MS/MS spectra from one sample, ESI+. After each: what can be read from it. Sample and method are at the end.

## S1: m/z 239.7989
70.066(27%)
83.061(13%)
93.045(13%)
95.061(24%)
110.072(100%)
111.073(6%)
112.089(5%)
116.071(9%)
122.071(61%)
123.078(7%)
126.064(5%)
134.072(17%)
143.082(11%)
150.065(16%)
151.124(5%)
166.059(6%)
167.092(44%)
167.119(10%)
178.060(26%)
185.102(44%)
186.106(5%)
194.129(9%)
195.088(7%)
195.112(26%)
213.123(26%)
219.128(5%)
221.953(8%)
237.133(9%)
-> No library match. No formula scored well. Eluted at 1.1 min.

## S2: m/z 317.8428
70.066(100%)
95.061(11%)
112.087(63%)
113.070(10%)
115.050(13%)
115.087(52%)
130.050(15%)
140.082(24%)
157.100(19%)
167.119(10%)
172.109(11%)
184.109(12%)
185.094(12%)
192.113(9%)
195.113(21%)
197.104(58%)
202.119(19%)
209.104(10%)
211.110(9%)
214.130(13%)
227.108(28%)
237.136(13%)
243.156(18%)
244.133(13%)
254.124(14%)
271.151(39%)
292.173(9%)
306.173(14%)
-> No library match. No formula scored well. By mass alone: 115.087 C5H11N2O+, 115.050 C4H7N2O2+, 113.070 C5H9N2O+, 112.087 C5H10N3+, 95.061 C5H7N2+, 70.066 C4H8N+. Eluted at 0.9 min.

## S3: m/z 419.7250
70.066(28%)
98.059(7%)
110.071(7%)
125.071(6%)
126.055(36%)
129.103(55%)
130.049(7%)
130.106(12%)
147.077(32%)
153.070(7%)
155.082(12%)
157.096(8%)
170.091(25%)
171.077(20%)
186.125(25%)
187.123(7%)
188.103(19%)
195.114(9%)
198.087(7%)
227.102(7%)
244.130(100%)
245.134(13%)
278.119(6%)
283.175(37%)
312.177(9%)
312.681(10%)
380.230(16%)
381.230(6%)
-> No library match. No formula scored well. By mass alone: 171.077 C7H11N2O3+, 147.077 C5H11N2O3+, 130.049 C5H8NO3+, 129.103 C6H13N2O+. Eluted at 1.1 min.

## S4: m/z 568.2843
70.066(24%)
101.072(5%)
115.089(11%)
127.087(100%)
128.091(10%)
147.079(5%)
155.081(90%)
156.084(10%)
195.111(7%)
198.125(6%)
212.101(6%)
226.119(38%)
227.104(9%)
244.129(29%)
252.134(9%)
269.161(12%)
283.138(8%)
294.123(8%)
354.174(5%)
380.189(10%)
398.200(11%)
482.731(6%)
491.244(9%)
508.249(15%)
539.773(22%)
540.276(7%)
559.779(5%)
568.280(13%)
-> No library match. No formula scored well. By mass alone: 127.087 C6H11N2O+, 101.072 C4H9N2O+, 70.066 C4H8N+. Eluted at 1.1 min.

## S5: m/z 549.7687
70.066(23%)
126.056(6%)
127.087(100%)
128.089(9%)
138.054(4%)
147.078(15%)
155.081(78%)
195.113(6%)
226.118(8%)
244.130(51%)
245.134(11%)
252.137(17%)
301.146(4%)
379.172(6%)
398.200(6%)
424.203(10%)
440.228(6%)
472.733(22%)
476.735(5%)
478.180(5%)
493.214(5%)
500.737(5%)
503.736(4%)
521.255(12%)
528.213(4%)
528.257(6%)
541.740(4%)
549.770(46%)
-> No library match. No formula scored well. By mass alone: 127.087 C6H11N2O+, 70.066 C4H8N+. Eluted at 0.9 min.

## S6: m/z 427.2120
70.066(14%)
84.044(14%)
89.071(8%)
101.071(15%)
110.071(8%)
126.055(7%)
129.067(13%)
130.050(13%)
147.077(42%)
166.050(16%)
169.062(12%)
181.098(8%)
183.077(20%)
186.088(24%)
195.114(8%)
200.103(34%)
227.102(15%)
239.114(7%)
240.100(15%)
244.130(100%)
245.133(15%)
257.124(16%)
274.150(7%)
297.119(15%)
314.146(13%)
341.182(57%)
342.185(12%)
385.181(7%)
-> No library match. No formula scored well. By mass alone: 147.077 C5H11N2O3+, 130.050 C5H8NO3+, 101.071 C4H9N2O+, 89.071 C3H9N2O+, 84.044 C4H6NO+, 70.066 C4H8N+. Eluted at 1.0 min.

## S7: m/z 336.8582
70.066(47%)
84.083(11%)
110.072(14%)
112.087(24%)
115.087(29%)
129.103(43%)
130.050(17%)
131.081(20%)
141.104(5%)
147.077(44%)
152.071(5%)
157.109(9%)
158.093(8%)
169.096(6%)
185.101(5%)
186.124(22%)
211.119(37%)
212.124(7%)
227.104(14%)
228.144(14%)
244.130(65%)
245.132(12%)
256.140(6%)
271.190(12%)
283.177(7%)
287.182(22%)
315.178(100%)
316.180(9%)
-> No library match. No formula scored well. By mass alone: 131.081 C5H11N2O2+, 130.050 C5H8NO3+, 129.103 C6H13N2O+, 115.087 C5H11N2O+, 70.066 C4H8N+. Eluted at 1.1 min.

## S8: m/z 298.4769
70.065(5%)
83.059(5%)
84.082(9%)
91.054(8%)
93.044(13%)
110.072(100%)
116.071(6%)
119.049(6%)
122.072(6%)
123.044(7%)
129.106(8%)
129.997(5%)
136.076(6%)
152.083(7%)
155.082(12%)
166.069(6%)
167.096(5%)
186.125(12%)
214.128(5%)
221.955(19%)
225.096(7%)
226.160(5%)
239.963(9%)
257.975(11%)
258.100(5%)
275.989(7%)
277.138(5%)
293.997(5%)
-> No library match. No formula scored well. By mass alone: 93.044 C5H5N2+, 91.054 C7H7+. Eluted at 1.2 min.

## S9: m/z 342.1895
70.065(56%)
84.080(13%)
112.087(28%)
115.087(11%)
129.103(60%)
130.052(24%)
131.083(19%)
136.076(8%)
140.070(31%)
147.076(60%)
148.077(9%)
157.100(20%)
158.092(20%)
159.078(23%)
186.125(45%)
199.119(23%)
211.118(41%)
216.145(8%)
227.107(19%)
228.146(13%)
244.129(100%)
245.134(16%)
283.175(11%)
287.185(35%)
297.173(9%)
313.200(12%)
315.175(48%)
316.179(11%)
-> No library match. No formula scored well. By mass alone: 147.076 C5H11N2O3+, 136.076 C8H10NO+, 129.103 C6H13N2O+, 115.087 C5H11N2O+, 112.087 C5H10N3+, 70.065 C4H8N+. Eluted at 1.0 min.

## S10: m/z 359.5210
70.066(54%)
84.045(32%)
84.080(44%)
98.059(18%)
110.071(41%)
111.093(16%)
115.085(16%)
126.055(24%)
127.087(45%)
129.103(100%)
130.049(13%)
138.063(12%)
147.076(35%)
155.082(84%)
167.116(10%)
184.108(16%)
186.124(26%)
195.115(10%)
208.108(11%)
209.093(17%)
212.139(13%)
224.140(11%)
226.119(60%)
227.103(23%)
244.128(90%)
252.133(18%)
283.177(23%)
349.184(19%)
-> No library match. No formula scored well. By mass alone: 147.076 C5H11N2O3+, 129.103 C6H13N2O+, 127.087 C6H11N2O+, 126.055 C6H8NO2+, 110.071 C5H8N3+, 84.080 C5H10N+, 84.045 C4H6NO+, 70.066 C4H8N+. Eluted at 0.9 min.

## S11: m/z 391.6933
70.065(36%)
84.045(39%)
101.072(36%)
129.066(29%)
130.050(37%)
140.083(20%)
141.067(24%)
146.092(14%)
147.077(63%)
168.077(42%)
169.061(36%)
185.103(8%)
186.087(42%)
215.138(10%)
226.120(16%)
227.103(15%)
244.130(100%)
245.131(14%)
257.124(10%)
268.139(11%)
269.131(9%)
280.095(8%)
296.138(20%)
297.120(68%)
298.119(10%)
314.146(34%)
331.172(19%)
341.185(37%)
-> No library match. No formula scored well. By mass alone: 169.061 C7H9N2O3+, 168.077 C7H10N3O2+, 147.077 C5H11N2O3+, 146.092 C5H12N3O2+, 141.067 C6H9N2O2+, 130.050 C5H8NO3+, 129.066 C5H9N2O2+, 84.045 C4H6NO+, 70.065 C4H8N+. Eluted at 0.9 min.

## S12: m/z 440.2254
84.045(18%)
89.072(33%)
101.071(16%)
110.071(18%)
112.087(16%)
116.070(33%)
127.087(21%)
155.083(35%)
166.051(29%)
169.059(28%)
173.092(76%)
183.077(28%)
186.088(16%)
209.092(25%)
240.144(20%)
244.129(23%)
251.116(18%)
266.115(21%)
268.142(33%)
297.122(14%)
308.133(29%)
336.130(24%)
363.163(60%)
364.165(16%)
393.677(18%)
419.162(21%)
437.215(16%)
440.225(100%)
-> Ion C18H30N7O6+, likely [M+H]+ of C18H29N7O6; structure open. A better scan would help confirm this. Confidence 0.75. Eluted at 1.1 min.
Structure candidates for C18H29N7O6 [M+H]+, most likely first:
N=C(N)NCCCC(NC(=O)C1CCC(=O)N1)C(=O)NCC(=O)N1CCCC1C(=O)O (in silico) (13%)
not listed (87%)
Annotated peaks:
84.045: C4H6NO+
89.072: C3H9N2O+
101.071: C4H9N2O+
110.071: C5H8N3+
112.087: C5H10N3+
127.087: C6H11N2O+
173.092: C7H13N2O3+
183.077: C8H11N2O3+
186.088: C7H12N3O3+
209.092: C10H13N2O3+
240.144: C9H22NO6+
244.129: C10H18N3O4+
251.116: C13H17NO4+•
266.115: C12H16N3O4+
268.142: C11H18N5O3+
308.133: C8H18N7O6+
336.130: C14H18N5O5+
440.225: precursor

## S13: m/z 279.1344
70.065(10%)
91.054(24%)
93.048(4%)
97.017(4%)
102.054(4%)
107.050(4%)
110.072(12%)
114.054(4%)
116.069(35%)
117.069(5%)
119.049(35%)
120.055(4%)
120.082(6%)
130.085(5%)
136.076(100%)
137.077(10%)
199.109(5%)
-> [M+H]+ of C14H18N2O4; probably tyrosyl-proline, NC(Cc1ccc(O)cc1)C(=O)N1CCCC1C(=O)O or a near isomer. Class: Carboxylic acids and derivatives. Confidence 0.76. Eluted at 1.3 min.
Structure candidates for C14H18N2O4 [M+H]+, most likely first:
tyrosyl-proline, NC(Cc1ccc(O)cc1)C(=O)N1CCCC1C(=O)O (76%)
not listed (24%)
Annotated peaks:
70.065: C4H8N+
91.054: C7H7+
107.050: C7H7O+
114.054: C5H8NO2+
119.049: C8H7O+
120.082: C8H10N+
136.076: C8H10NO+
199.109: C9H15N2O3+ (C5H4O lost)

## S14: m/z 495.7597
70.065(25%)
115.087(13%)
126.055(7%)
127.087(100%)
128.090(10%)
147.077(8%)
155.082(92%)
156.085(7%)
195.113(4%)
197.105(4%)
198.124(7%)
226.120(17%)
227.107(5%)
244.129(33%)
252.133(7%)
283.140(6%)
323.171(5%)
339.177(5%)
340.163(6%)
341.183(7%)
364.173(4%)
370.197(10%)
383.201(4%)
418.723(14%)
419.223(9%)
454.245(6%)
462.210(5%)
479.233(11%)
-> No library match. No formula scored well. By mass alone: 155.082 C7H11N2O2+, 126.055 C6H8NO2+, 115.087 C5H11N2O+, 70.065 C4H8N+. Eluted at 1.3 min.

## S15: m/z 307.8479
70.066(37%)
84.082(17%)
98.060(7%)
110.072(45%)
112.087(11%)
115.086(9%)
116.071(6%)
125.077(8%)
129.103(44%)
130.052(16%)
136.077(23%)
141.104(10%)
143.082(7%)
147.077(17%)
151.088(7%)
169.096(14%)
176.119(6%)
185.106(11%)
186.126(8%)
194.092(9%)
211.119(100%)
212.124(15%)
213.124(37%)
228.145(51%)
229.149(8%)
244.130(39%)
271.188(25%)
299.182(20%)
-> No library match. No formula scored well. By mass alone: 84.082 C5H10N+, 70.066 C4H8N+. Eluted at 0.9 min.

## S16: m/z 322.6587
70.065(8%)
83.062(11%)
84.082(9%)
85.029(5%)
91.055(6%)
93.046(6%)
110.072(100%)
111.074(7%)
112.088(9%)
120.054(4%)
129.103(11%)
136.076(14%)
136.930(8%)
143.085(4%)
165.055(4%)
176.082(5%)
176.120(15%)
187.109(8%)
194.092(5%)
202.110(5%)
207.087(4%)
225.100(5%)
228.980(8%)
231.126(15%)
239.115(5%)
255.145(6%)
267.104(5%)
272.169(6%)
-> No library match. No formula scored well. By mass alone: 93.046 C5H5N2+, 84.082 C5H10N+, 70.065 C4H8N+. Eluted at 1.0 min.

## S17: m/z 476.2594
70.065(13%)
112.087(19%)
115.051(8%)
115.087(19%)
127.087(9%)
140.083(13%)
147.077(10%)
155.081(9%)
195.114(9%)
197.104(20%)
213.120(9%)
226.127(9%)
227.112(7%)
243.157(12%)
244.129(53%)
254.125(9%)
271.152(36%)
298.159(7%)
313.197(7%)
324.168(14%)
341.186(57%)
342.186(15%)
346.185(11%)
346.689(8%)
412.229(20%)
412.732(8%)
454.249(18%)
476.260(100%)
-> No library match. No formula scored well. By mass alone: 147.077 C5H11N2O3+, 115.087 C5H11N2O+, 115.051 C4H7N2O2+, 112.087 C5H10N3+, 70.065 C4H8N+. Eluted at 0.9 min.

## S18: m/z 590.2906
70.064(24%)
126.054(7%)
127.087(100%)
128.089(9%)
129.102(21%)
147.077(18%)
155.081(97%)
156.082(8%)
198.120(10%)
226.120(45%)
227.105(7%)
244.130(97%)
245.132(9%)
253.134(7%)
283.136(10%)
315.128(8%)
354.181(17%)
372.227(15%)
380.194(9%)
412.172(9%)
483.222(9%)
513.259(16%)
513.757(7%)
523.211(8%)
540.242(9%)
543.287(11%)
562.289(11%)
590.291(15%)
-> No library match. No formula scored well. By mass alone: 147.077 C5H11N2O3+, 127.087 C6H11N2O+. Eluted at 1.1 min.

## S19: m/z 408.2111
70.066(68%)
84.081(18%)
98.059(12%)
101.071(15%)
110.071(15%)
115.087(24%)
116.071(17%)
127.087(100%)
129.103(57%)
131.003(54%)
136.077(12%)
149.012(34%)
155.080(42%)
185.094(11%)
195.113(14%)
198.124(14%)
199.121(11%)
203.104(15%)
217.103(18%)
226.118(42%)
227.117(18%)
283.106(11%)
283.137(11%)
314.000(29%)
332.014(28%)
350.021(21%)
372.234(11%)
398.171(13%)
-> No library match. No formula scored well. Neutral losses: HCl to 372.234. By mass alone: 136.077 C8H10NO+, 129.103 C6H13N2O+, 127.087 C6H11N2O+, 116.071 C5H10NO2+, 115.087 C5H11N2O+, 110.071 C5H8N3+, 101.071 C4H9N2O+, 84.081 C5H10N+, 70.066 C4H8N+. Eluted at 1.1 min.

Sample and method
Source: Homo sapiens
Instrument: maXis
Treatment: after tooth brushing
Material: saliva
Time: time point 9
Extract: methanol
Project: SEED - Saliva Metabolomics
